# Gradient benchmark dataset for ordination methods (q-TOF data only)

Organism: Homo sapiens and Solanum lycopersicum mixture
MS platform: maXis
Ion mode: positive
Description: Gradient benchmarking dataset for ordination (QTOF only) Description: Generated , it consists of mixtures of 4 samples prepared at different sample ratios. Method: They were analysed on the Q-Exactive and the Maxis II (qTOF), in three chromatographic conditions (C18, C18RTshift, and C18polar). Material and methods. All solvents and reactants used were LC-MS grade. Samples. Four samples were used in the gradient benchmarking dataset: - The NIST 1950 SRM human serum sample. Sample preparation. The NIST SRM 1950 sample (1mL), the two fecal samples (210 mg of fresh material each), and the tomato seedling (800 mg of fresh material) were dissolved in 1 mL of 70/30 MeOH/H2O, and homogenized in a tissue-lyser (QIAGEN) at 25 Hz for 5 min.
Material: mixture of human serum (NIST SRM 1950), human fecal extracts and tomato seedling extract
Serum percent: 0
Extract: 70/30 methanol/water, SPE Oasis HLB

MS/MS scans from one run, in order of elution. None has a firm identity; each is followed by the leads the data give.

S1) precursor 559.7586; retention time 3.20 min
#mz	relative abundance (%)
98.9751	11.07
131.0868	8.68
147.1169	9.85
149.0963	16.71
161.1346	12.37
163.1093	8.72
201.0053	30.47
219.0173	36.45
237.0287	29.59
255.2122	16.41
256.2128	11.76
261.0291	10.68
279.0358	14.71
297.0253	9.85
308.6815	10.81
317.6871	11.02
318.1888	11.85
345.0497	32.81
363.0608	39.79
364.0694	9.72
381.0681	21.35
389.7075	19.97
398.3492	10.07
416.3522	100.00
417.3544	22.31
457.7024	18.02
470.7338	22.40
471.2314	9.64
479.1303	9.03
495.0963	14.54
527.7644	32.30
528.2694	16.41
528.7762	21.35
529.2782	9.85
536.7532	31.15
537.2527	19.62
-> By mass alone: 149.0963 C10H13O+, 147.1169 C11H15+.

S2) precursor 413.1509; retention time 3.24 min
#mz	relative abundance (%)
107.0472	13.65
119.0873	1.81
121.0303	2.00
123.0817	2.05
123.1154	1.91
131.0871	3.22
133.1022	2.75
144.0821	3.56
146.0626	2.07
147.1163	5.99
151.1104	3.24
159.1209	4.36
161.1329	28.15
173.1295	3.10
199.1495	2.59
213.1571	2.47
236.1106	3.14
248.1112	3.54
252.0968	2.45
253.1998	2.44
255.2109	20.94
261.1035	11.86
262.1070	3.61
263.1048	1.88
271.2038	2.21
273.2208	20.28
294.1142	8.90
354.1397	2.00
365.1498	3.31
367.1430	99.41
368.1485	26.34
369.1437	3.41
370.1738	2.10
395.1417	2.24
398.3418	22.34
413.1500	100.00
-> Tentative composition C25H21N2O4+. This scan alone may not settle the call.

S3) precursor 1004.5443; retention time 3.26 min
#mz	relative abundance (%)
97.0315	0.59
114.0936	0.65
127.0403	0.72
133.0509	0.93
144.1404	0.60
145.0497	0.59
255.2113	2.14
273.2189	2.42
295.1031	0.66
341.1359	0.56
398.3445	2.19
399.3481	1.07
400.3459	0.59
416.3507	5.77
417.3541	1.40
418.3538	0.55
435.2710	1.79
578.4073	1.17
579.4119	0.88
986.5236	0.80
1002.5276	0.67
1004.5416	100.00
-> Ion formula C49H82NO20+; adduct and structure open. This scan alone may not settle the call.

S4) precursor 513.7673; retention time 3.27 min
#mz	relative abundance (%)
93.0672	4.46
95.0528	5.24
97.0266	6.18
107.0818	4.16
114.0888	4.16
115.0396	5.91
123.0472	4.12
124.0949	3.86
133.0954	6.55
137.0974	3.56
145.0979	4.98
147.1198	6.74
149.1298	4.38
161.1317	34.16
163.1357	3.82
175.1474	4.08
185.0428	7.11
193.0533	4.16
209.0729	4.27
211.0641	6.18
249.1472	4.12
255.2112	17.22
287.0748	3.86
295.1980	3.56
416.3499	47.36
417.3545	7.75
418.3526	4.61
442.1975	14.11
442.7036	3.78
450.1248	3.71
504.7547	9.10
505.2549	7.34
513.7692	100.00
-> By mass alone: 161.1317 C12H17+, 115.0396 C5H7O3+, 107.0818 C3H11N2O2+.

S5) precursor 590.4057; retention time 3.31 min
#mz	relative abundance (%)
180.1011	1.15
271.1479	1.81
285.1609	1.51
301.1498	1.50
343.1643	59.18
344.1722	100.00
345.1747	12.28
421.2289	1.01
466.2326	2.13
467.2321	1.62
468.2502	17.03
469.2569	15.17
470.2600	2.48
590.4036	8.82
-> Tentative composition C34H56NO7+. This scan alone may not settle the call.

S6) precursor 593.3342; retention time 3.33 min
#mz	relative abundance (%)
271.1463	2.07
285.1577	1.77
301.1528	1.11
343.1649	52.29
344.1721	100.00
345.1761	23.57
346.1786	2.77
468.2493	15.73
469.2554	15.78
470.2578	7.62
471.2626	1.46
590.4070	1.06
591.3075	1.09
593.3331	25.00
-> Ion C33H45N4O6+, likely [M+H]+ of C33H44N4O6; structure open. Class: Tetrapyrroles and derivatives.
Candidates for C33H44N4O6 [M+H]+, with the chance of each: CCC1=C(C)C(Cc2[nH]c(C=C3N=C(CC4NC(=O)C(C)C4CC)C(C)=C3CCC(=O)O)c(CCC(=O)O)c2C)NC1=O (in silico), p=0.16 | something else, p=0.84

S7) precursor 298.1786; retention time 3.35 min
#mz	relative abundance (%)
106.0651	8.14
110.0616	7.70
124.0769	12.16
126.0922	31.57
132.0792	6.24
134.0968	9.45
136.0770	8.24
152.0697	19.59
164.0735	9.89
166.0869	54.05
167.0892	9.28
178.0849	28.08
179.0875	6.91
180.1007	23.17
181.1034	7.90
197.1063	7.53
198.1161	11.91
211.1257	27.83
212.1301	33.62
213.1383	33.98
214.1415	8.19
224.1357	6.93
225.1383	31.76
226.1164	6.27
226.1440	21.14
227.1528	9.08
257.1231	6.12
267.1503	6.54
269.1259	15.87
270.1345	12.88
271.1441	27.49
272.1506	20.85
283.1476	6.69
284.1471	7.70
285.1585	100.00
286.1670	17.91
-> By mass alone: 166.0869 C9H12NO2+, 134.0968 C9H12N+, 106.0651 C7H8N+.

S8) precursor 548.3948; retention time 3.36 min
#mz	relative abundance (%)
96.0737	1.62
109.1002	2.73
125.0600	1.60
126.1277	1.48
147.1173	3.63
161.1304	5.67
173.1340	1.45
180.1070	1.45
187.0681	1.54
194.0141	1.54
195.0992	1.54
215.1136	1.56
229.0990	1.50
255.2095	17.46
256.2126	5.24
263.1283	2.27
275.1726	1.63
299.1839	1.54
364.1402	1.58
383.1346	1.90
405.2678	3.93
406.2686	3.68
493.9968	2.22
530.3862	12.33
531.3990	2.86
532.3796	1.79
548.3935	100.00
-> Tentative composition C32H54NO6+.

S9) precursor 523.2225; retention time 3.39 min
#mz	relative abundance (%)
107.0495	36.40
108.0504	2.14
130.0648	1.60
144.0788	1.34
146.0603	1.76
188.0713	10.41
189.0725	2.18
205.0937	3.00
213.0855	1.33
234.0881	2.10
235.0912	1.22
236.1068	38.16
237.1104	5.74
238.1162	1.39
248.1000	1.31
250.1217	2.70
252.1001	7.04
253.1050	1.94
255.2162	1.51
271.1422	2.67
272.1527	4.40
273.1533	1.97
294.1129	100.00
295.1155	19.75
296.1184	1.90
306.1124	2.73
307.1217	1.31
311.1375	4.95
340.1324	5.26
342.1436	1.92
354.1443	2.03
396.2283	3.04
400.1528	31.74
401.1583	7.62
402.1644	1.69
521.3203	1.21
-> Tentative composition C32H31N2O5+.

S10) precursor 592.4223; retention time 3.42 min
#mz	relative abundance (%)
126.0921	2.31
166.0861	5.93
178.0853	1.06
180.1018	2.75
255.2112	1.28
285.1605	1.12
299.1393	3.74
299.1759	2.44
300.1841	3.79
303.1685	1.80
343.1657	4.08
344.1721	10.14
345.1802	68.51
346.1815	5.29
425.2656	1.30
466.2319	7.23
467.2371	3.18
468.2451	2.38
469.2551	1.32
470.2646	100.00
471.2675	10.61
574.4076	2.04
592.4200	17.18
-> Tentative composition C34H58NO7+. This scan alone may not settle the call. Much of the strong signal is not assigned to this ion.

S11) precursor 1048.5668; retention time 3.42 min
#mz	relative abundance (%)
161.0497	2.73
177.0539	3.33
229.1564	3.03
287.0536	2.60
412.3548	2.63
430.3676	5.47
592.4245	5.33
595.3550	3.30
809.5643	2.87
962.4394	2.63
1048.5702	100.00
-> Tentative composition C51H86NO21+.
Candidates, with the chance of each: CC1CCC2(OC3CC4C5CCC6CC(OC7OC(CO)C(OC8OC(CO)C(O)C(O)C8OC8OCC(O)C(O)C8OC8OC(CO)C(O)C(O)C8O)C(O)C7O)CCC6(C)C5CCC4(C)C3C2C)N(C)C1 as [M+H]+ (in silico), p=0.04 | Chonglou Saponin VII, CC1CCC2(OC1)OC1CC3C4CC=C5CC(OC6OC(CO)C(OC7OC(C)C(OC8OC(C)C(O)C(O)C8O)C(O)C7O)C(O)C6OC6OC(C)C(O)C(O)C6O)CCC5(C)C4CCC3(C)C1(O)C2C as [M+NH4]+, p=0.04 | Pseudoprotodioscin, CC1=C(CCC(C)COC2OC(CO)C(O)C(O)C2O)OC2CC3C4CC=C5CC(OC6OC(CO)C(OC7OC(C)C(O)C(O)C7O)C(O)C6OC6OC(C)C(O)C(O)C6O)CCC5(C)C4CCC3(C)C12 as [M+NH4]+, p=0.03 | something else, p=0.89

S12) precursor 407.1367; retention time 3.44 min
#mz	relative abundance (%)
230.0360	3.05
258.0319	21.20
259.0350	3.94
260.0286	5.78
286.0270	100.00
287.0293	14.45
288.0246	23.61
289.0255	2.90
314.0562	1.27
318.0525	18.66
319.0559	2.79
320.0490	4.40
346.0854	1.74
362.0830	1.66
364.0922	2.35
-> Amlodipine metabolite M9, CCOC(=O)c1c(COCCN)nc(C)c(C(=O)OC)c1-c1ccccc1Cl; C20H23ClN2O5, [M+H]+. No standard was run. Much of the strong signal is not assigned to this ion.

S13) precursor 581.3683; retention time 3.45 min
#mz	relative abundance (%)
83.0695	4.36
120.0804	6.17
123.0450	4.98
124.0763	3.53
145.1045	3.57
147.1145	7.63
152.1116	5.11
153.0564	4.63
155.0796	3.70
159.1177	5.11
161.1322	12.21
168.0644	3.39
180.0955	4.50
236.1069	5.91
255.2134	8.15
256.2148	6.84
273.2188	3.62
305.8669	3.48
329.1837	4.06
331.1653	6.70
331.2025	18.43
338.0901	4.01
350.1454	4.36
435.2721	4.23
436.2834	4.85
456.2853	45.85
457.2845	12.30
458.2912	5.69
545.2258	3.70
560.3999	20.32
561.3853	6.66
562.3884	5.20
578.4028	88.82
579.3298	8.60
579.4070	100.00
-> By mass alone: 161.1322 C12H17+, 120.0804 C8H10N+.

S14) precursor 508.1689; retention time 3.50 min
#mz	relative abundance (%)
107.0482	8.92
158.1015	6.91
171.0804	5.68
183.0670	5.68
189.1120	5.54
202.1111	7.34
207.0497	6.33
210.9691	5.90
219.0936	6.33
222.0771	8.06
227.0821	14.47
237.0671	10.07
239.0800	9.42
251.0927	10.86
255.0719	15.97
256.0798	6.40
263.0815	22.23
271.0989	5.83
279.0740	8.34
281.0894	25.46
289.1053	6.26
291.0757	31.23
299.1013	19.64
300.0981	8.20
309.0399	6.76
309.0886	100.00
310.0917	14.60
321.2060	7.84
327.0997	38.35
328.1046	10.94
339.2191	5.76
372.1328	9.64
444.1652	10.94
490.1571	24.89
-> Ion C26H26N3O8+, likely [M+H]+ of C26H25N3O8; structure open. This scan alone may not settle the call.

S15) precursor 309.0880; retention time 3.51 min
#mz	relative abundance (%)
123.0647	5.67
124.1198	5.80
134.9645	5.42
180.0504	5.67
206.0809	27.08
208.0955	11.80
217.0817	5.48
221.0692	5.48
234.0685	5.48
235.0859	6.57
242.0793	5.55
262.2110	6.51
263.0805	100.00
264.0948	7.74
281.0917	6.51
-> Tentatively Flazin, O=C(O)c1cc2c([nH]c3ccccc32)c(-c2ccc(CO)o2)n1 (C17H12N2O4, [M+H]+). This scan alone may not settle the call.
Candidates for C17H12N2O4 [M+H]+, with the chance of each: Flazin, O=C(O)c1cc2c([nH]c3ccccc32)c(-c2ccc(CO)o2)n1, p=0.70 | something else, p=0.30

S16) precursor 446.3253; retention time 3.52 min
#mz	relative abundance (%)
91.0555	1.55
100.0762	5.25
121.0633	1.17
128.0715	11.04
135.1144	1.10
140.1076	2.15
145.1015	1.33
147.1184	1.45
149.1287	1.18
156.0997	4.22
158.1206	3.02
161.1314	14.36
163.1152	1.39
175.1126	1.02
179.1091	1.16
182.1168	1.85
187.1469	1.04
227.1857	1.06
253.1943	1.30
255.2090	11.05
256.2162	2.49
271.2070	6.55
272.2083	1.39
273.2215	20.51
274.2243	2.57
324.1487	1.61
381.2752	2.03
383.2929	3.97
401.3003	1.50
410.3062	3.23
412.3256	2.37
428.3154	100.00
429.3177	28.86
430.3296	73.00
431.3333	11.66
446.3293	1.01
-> Ion formula C27H44NO4+; adduct and structure open.
